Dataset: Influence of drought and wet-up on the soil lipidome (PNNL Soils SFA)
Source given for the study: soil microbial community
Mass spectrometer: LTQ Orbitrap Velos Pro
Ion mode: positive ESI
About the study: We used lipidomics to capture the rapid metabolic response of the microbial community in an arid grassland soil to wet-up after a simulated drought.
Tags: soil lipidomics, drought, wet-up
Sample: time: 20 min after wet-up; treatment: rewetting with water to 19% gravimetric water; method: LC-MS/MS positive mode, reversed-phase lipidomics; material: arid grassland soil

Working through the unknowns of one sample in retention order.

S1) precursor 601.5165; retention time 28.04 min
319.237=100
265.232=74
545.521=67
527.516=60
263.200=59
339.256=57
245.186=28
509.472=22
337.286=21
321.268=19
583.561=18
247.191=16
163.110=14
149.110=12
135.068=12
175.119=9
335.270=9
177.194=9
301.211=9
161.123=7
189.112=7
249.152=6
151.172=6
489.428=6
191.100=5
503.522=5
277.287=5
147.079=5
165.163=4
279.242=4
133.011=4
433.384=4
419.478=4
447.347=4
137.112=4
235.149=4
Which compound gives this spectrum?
Best ion formula, uncertain: C39H69O4+. This scan alone may not settle the call. Much of the strong signal is not assigned to this ion.

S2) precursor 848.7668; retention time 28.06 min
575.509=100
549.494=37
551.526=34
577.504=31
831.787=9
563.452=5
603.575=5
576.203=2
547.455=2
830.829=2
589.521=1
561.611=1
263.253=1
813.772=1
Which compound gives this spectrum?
Best ion formula, uncertain: C53H102NO6+. Likely class: Glycerolipids. Confidence 0.83.
Fragment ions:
577.504 C36H67NO4+•

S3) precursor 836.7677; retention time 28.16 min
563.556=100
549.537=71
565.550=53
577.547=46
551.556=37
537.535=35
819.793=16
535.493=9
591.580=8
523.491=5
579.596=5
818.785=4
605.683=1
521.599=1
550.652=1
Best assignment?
The ion is C52H102NO6+. This scan alone may not settle the call.

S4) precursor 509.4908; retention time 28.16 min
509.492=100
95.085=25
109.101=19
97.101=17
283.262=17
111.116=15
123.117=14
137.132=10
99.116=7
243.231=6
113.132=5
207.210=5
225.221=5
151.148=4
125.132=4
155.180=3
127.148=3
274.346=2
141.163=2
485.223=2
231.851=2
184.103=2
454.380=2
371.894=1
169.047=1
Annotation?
Best ion formula, uncertain: C33H65O3+. Possibly formed in the source. Confidence 0.66.
Fragment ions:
95.085 C7H11+
97.101 C7H13+
99.116 C7H15+
109.101 C8H13+
111.116 C8H15+
113.132 C8H17+
123.117 C9H15+
125.132 C9H17+
127.148 C9H19+
137.132 C10H17+
141.163 C10H21+
151.148 C11H19+
155.180 C11H23+
207.210 C15H27+
225.221 C15H29O+
243.231 C15H31O2+
283.262 C18H35O2+
509.492 precursor

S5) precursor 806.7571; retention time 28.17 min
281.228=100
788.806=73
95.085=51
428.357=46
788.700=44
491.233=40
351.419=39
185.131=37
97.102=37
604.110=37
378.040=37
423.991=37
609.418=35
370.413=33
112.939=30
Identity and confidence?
Best ion formula, uncertain: C51H100NO5+.

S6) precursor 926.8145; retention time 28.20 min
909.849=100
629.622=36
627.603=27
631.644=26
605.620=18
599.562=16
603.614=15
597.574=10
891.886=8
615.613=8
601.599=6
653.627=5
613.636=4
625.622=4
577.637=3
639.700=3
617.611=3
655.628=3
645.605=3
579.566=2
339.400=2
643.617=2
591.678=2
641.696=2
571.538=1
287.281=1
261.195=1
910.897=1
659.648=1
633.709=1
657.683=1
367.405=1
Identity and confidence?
Best ion formula, uncertain: C59H108NO6+.

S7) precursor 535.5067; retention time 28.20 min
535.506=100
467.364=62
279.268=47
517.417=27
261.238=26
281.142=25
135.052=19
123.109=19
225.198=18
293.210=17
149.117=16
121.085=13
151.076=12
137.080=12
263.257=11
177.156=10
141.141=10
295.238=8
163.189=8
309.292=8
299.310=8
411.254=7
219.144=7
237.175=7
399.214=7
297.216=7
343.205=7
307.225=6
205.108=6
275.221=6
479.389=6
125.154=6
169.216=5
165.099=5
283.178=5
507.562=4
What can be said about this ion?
By mass alone: 149.117 C7H17O3+, 121.085 C5H13O3+.

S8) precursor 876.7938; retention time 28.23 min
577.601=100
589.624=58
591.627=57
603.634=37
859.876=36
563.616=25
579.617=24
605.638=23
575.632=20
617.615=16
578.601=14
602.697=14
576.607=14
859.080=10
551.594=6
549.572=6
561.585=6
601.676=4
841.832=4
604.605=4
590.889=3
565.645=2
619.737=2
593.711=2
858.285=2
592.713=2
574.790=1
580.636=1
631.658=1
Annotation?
The ion is C55H106NO6+. This scan alone may not settle the call.

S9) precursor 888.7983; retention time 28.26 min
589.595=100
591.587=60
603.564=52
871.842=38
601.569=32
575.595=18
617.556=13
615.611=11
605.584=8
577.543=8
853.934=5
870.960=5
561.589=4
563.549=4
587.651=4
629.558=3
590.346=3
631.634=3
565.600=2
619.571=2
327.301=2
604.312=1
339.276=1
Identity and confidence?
Best ion formula, uncertain: C56H106NO6+.

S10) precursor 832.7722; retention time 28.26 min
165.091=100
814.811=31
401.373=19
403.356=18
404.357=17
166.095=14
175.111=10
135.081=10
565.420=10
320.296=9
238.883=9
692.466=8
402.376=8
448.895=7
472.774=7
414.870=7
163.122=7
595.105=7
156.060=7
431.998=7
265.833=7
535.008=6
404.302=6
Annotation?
Best ion formula, uncertain: C53H102NO5+.
Fragment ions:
135.081 C9H11O+
165.091 C10H13O2+
175.111 C12H15O+
403.356 C27H47O2+

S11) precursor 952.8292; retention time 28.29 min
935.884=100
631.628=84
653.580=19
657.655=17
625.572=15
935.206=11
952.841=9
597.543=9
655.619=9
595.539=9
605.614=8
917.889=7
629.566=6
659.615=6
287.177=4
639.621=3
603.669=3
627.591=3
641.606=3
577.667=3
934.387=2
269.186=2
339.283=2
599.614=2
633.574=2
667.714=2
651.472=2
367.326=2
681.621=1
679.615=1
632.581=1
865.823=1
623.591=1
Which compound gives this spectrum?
Best ion formula, uncertain: C61H110NO6+.

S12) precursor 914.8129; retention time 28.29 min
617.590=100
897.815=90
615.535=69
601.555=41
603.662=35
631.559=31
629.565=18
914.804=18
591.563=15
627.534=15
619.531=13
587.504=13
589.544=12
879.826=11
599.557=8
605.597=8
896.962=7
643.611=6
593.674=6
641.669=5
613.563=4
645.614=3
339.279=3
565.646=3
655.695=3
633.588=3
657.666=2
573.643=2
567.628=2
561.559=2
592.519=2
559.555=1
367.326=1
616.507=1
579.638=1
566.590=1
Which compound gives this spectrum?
The ion is C58H108NO6+.

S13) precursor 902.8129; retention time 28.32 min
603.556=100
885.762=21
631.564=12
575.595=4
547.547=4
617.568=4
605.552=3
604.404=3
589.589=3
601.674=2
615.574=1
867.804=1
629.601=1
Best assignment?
Best ion formula, uncertain: C57H108NO6+.
Fragment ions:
603.556 C36H75O6+
631.564 C41H75O4+

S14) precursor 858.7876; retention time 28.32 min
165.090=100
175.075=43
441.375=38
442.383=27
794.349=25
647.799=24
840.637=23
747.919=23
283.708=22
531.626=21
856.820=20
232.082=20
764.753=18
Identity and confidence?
Best ion formula, uncertain: C55H104NO5+. This scan alone may not settle the call.

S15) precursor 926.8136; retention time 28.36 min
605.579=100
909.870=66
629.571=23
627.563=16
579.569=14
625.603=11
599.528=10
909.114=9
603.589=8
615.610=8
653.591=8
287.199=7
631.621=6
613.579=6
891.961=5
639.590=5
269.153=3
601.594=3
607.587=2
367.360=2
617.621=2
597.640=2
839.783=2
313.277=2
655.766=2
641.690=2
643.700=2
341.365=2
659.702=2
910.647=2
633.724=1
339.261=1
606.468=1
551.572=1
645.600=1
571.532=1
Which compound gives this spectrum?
Best ion formula, uncertain: C59H108NO6+.

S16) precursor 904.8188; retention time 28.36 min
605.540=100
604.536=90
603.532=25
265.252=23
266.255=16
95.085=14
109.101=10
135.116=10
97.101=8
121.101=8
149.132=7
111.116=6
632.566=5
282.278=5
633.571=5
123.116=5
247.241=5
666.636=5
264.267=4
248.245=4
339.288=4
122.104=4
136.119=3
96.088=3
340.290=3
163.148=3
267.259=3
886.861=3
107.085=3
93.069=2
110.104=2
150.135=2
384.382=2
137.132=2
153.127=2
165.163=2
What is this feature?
The ion is C57H108NO6+. The selected precursor is its M+2 isotope peak.
